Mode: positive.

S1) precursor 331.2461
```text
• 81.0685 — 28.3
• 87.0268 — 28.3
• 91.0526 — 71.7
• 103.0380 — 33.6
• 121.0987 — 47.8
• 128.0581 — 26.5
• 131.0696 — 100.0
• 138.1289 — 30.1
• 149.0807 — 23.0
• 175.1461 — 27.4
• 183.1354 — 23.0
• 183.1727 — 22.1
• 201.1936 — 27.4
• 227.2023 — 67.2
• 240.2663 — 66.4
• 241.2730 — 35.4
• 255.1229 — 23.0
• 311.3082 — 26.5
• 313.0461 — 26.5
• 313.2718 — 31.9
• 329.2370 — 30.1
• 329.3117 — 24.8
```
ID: Tentative composition C18H35O5+. A better scan would help confirm this. Much of the strong signal is not assigned to this ion. tR 7.2 min.

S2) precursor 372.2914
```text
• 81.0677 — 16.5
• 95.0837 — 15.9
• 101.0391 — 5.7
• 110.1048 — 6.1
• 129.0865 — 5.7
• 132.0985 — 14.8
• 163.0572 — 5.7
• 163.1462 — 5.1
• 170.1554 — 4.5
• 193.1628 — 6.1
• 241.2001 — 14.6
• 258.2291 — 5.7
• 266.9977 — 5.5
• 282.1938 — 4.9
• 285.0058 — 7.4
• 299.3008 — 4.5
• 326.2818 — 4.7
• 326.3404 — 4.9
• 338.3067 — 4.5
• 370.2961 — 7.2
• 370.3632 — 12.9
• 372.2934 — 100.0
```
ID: Unknown. tR 7.7 min.

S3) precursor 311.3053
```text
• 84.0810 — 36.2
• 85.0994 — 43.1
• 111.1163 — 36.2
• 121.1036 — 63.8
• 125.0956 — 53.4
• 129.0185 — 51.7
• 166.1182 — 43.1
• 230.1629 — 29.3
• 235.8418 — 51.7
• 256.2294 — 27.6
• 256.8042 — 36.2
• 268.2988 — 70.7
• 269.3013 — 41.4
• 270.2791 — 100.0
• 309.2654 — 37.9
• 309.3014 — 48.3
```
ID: Tentative composition C19H39N2O+. Another ion of the same compound would help confirm this. tR 8.1 min.

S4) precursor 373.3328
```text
• 77.9232 — 6.6
• 81.0696 — 10.1 C6H9+
• 89.0549 — 5.4
• 96.0879 — 4.6
• 101.0919 — 4.6
• 113.1292 — 5.7
• 125.1194 — 6.8
• 153.0647 — 4.1
• 159.1172 — 4.7
• 190.9948 — 5.2
• 194.1206 — 5.4
• 249.2069 — 3.9
• 249.2554 — 4.4
• 260.9842 — 5.9
• 267.2721 — 16.6
• 311.2924 — 100.0 C20H39O2+ (C2H6O2 lost)
• 312.7131 — 5.4
• 352.3691 — 4.4
• 353.2856 — 9.0
• 353.3226 — 4.1
• 353.3683 — 8.6
• 371.2474 — 4.9
```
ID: Likely formula C22H44O4 ([M+H]+, ion C22H45O4+). A better scan would help confirm this. tR 8.3 min.
Possible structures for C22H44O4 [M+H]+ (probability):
2-(2-hydroxyethoxy)ethyl octadecanoate, CCCCCCCCCCCCCCCCCC(=O)OCCOCCO (0.29)
2-(2-hydroxyethoxy)ethyl 16-methylheptadecanoate, CC(C)CCCCCCCCCCCCCCC(=O)OCCOCCO (0.14)
2-(2-hydroxyethoxy)ethyl 2-octyldecanoate, CCCCCCCCC(CCCCCCCC)C(=O)OCCOCCO (0.04)
something else (0.53)

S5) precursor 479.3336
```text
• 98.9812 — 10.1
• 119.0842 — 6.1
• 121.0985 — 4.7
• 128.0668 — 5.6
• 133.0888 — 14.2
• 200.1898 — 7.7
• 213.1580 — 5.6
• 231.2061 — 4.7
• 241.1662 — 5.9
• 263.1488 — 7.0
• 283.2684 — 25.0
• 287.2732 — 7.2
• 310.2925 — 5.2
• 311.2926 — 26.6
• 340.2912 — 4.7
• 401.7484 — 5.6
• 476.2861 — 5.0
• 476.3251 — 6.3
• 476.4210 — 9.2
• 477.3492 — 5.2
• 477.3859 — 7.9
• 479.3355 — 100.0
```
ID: By mass alone: 119.0842 C9H11+. tR 8.4 min.

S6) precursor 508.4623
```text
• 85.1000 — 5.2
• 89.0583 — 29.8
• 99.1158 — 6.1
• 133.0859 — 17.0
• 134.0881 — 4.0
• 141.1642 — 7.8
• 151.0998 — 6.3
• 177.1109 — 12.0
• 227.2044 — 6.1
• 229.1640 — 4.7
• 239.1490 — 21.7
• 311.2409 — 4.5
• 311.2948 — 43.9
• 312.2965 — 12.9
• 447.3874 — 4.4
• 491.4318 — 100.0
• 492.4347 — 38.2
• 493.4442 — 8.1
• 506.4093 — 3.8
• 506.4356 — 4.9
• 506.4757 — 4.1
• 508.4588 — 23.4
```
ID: Neutral losses: NH3 to 491.4318. By mass alone: 99.1158 C7H15+, 89.0583 C4H9O2+, 85.1000 C6H13+. Commonly read as 89.0583 (polyethylene glycol unit), though other structures fit. tR 8.5 min.

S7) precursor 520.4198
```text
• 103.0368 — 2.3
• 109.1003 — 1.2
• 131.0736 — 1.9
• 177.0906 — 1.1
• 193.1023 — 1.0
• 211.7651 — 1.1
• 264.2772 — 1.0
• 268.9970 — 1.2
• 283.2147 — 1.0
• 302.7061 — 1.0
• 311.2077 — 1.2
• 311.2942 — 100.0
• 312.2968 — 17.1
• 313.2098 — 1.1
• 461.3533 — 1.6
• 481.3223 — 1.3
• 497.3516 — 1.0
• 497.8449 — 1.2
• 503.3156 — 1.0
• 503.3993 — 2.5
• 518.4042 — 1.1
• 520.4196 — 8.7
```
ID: Tentative composition C28H58NO7+. Another ion of the same compound would help confirm this. tR 8.7 min.

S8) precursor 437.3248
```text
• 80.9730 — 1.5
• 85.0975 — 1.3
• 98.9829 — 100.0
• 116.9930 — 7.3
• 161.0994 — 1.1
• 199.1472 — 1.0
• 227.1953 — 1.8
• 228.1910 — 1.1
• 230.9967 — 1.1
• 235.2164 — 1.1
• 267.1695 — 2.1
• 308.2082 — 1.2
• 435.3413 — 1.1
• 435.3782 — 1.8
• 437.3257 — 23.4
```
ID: Tentative composition C26H45O5+. Another ion of the same compound would help confirm this. Much of the strong signal is not assigned to this ion. tR 8.8 min.

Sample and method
Species: Homo sapiens
Mass spectrometer: maXis
Study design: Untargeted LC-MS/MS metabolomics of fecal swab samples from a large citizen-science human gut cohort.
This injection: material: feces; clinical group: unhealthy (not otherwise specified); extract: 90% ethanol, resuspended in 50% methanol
Dataset: AmericanGut3K dataset
